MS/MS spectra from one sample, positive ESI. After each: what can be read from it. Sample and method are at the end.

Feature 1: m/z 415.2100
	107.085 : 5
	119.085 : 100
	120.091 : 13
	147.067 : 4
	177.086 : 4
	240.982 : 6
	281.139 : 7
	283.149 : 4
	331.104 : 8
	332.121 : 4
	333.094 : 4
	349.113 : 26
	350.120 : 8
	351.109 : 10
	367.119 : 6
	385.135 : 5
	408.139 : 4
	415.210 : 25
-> Best ion formula, uncertain: C24H31O6+. (p = 0.60). It comes off at 314 s.
Assigned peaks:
  m/z 107.085 C8H11+
  m/z 119.085 C9H11+
  m/z 281.139 C15H21O5+
  m/z 283.149 C22H19+
  m/z 415.210 C24H31O6+ (precursor)

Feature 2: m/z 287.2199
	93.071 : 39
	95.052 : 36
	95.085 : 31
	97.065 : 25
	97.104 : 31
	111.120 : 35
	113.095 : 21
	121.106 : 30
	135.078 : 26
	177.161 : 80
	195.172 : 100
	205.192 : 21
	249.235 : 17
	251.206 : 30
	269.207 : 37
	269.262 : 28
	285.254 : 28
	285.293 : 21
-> By mass alone: 95.085 C7H11+. It comes off at 346 s.

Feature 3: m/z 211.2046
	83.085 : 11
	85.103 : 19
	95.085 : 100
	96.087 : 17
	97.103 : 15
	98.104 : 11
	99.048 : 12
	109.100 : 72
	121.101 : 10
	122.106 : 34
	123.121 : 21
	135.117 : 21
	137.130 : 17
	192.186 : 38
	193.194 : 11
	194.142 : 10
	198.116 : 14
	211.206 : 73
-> Likely formula C14H26O ([M+H]+, ion C14H27O+). (p = 0.73). It comes off at 393 s.
Assigned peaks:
  m/z 83.085 C6H11+
  m/z 95.085 C7H11+
  m/z 109.100 C8H13+
  m/z 193.194 C14H25+ (H2O lost)
  m/z 211.206 C14H27O+ (precursor)

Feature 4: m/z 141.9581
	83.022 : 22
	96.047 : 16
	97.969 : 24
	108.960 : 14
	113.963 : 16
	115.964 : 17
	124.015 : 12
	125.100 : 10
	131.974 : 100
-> Reads as inorganic or metal-containing ion. A better scan would help confirm this. (p = 0.59). It comes off at 75 s.

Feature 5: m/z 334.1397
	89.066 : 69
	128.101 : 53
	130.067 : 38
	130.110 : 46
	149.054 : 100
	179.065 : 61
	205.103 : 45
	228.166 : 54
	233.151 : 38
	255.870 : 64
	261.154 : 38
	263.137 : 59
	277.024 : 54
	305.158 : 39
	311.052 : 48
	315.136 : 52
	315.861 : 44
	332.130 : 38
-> Best ion formula, uncertain: C16H20N3O5+. Much of the strong signal is not assigned to this ion. It comes off at 138 s.

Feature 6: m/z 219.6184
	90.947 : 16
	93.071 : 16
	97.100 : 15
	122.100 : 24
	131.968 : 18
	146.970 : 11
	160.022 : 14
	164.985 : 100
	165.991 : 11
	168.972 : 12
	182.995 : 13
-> No annotation. It comes off at 426 s.

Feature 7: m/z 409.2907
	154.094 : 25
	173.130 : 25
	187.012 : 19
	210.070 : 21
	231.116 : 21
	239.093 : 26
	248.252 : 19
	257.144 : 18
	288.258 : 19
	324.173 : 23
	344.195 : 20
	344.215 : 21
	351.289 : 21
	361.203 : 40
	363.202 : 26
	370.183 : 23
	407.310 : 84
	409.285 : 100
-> Unknown. It comes off at 478 s.

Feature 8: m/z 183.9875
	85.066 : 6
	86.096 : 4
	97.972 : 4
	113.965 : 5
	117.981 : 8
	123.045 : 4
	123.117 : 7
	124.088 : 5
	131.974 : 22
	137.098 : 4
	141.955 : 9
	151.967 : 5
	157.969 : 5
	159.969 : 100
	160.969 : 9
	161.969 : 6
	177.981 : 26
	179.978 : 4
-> Reads as inorganic or metal-containing ion. (p = 0.80). It comes off at 99 s.

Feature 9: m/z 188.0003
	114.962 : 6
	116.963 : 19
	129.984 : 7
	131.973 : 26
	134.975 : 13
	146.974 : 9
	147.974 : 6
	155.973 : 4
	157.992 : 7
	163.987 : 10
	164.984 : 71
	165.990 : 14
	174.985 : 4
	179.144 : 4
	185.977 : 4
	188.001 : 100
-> Reads as inorganic or metal-containing ion. (p = 0.80). It comes off at 428 s.

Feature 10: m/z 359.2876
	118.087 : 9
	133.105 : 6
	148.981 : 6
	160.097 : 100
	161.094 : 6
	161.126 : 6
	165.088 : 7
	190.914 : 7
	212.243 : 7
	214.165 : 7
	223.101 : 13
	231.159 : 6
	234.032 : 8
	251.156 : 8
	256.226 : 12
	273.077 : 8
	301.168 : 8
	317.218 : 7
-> By mass alone: 118.087 C5H12NO2+. Formula candidates: C19H39N2O4+, score 0.09. It comes off at 272 s.

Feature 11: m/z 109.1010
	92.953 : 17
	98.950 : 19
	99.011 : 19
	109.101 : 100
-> Best ion formula, uncertain: C8H13+. It comes off at 375 s.

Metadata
Organism or sample type: Homo sapiens
Instrument: maXis
Preparation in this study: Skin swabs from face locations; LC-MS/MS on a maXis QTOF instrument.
Treatment: Colgate facial cleanser
Time: day 14, 88 hours after use
Material: facial skin swab
Data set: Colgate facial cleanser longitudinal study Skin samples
